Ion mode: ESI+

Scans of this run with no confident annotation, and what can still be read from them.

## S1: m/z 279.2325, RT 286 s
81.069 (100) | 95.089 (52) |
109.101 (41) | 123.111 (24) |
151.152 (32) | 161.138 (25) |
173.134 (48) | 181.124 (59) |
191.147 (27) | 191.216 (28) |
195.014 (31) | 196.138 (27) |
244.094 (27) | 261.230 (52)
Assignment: By mass alone: 109.101 C8H13+, 81.069 C6H9+. No formula scored well. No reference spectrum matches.

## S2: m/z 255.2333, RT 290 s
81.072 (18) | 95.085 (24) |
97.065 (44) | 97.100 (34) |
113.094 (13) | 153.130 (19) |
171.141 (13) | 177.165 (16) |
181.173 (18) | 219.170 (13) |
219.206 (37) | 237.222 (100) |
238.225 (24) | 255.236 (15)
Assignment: Ion formula probably C16H31O2+.

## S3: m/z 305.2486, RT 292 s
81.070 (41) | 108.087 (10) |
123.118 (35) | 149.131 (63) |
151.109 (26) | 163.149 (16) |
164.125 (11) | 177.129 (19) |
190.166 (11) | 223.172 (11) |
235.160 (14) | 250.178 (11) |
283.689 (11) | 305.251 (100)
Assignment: By mass alone: 163.149 C12H19+, 81.070 C6H9+. No formula scored well. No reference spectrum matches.

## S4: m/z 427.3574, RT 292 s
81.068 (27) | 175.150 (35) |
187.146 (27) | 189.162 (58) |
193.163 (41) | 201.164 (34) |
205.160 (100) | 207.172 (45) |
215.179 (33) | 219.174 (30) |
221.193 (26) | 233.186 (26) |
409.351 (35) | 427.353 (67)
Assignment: No formula scored well. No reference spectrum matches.

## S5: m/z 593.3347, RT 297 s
180.101 (34) C10H14NO2+ | 181.105 (10) |
183.100 (5) | 225.106 (6) |
239.118 (5) C15H15N2O+ | 273.143 (5) C12H21N2O5+ |
281.131 (4) C22H17+ | 297.132 (6) |
301.153 (100) C17H21N2O3+ | 302.121 (7) |
302.164 (30) C20H20N3+ | 303.177 (6) |
466.236 (4) | 500.937 (4)
Assignment: Likely formula C33H44N4O6 ([M+H]+, ion C33H45N4O6+). Likely class: Tetrapyrroles and derivatives. (p = 0.84).
Structure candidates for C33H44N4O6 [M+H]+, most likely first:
- Urobilinogen, CCC1=C(C)C(Cc2[nH]c(Cc3[nH]c(CC4NC(=O)C(C)=C4CC)c(C)c3CCC(=O)O)c(CCC(=O)O)c2C)NC1=O 0.30
- CCC1=C(C)C(Cc2[nH]c(Cc3[nH]c(C=C4NC(O)C(C)C4CC)c(C)c3CCC(=O)O)c(CCC(=O)O)c2C)=NC1=O 0.06
- CCC1=C(C)C(Cc2[nH]c(Cc3[nH]c(C=C4NC(=O)C(C)C4CC)c(C)c3CCC(O)O)c(CCC(=O)O)c2C)=NC1=O 0.05
- CCC1=C(C)C(Cc2[nH]c(Cc3[nH]c(CC4NC(=O)C(C)C4CC)c(C)c3CCC(=O)O)c(CCC(=O)O)c2C)=NC1=O 0.04
- none of these 0.55

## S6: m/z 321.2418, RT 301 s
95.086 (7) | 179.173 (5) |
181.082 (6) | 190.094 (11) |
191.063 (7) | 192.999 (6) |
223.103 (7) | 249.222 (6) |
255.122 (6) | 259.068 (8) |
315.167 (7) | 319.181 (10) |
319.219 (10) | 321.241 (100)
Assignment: Ion formula probably C18H34NaO3+. Another ion of the same compound would help confirm this.

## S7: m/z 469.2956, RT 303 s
95.090 (8) | 97.101 (16) C7H13+ |
98.982 (34) | 116.996 (8) |
138.003 (8) | 147.115 (8) |
155.010 (100) C3H8O5P+ | 173.022 (20) C3H10O6P+ |
174.040 (10) | 211.029 (9) |
229.047 (22) C6H14O7P+ | 318.166 (11) |
355.216 (8) | 393.187 (9)
Assignment: Ion formula probably C22H46O8P+. A better scan would help confirm this. (p = 0.54)

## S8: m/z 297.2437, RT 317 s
99.081 (8) C6H11O+ | 137.132 (5) C10H17+ |
139.112 (8) C9H15O+ | 147.121 (9) |
148.117 (4) | 153.120 (5) |
163.147 (11) | 165.127 (8) C11H17O+ |
173.115 (6) | 243.208 (8) |
261.213 (9) | 279.231 (100) C18H31O2+ |
280.232 (15) | 297.242 (22) C18H33O3+ (precursor)
Assignment: Likely formula C18H32O3 ([M+H]+, ion C18H33O3+). (p = 0.90)

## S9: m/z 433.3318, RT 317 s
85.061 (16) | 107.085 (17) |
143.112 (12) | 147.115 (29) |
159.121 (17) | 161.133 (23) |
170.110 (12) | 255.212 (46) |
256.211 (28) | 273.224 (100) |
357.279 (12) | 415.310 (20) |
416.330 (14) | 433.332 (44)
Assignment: The ion is C27H45O4+.

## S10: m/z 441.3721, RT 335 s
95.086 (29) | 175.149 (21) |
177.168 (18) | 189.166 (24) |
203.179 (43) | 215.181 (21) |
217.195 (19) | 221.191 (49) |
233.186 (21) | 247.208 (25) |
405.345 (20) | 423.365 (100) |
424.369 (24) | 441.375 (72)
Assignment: The ion is C30H49O2+. A better scan would help confirm this.

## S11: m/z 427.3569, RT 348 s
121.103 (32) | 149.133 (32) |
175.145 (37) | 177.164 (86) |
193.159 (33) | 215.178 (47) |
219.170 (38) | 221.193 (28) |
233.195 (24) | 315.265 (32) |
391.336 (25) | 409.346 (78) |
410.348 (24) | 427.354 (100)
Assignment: The ion is C29H47O2+. Some main peaks are unassigned, so the spectrum may be mixed.

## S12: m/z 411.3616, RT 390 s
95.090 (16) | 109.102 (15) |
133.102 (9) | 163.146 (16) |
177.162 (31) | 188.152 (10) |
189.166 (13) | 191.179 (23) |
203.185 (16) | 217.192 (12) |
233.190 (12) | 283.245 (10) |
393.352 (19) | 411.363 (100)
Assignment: The ion is C29H47O+.

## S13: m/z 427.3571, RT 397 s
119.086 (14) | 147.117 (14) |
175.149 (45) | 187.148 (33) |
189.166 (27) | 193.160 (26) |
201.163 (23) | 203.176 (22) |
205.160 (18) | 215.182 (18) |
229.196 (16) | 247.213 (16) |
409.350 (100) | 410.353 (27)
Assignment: The ion is C29H47O2+.

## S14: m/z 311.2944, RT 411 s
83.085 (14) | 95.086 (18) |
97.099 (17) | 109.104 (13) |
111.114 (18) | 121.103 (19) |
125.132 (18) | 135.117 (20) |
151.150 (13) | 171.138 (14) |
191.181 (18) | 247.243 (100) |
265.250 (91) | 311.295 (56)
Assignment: The ion is C20H39O2+. A better scan would help confirm this.

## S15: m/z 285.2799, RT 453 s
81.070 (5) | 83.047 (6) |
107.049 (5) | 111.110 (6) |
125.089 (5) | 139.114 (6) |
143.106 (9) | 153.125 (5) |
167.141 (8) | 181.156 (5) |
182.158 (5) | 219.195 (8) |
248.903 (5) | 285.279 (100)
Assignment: Ion formula probably C18H37O2+. A better scan would help confirm this.
